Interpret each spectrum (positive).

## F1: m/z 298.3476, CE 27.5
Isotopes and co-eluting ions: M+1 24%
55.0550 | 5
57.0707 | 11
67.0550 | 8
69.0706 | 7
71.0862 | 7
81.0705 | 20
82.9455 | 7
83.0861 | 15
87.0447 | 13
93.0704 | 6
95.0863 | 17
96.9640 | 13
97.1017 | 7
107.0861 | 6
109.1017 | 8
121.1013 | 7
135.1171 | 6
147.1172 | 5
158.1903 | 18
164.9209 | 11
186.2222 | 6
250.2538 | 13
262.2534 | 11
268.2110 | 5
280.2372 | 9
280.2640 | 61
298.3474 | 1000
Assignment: Best ion formula, uncertain: C20H44N+. This scan alone may not settle the call. RT = 1.7 min

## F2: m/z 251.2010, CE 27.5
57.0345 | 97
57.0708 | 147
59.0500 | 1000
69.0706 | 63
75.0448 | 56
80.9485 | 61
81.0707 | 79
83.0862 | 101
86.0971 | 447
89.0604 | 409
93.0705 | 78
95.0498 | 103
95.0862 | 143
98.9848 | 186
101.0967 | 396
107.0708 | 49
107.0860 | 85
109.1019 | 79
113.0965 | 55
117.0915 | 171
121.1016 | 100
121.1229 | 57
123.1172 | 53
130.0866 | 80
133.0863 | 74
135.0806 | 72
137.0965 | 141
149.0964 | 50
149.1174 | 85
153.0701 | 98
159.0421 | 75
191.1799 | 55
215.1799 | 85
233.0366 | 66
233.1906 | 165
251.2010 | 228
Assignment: Small ions: 137.0965 C9H13O+, 135.0806 C9H11O+, 123.1172 C9H15+, 121.1016 C9H13+, 117.0915 C6H13O2+, 113.0965 C7H13O+, 109.1019 C8H13+, 107.0860 C8H11+, 101.0967 C6H13O+, 95.0862 C7H11+, 95.0498 C6H7O+, 93.0705 C7H9+, 89.0604 C4H9O2+, 86.0971 C5H12N+, 83.0862 C6H11+, 81.0707 C6H9+, 75.0448 C3H7O2+, 69.0706 C5H9+. Possible markers: 89.0604 (polyethylene glycol unit), 86.0971 (leucine or isoleucine immonium). The spectrum may be mixed. RT = 1.7 min

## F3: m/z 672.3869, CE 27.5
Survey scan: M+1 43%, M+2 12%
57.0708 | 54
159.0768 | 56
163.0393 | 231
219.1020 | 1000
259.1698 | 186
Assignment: Small ions: 159.0768 C6H11N2O3+. Ranked ion formulas (unconfirmed): C36H54N3O9+ (87% of fragment height). RT = 1.7 min

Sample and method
Source: Homo sapiens
Acquired on: Thermo Q Exactive Orbitrap
Clinical group: healthy
Material: adipose tissue
Extract: acetonitrile phase (polar lipids)
Sample: sample source: Gluteal WAT; extraction phase: ACN; chromatography: Reversed phase; Thermo Accucore C18 (150 x 2.1mm,2.6um)
Project: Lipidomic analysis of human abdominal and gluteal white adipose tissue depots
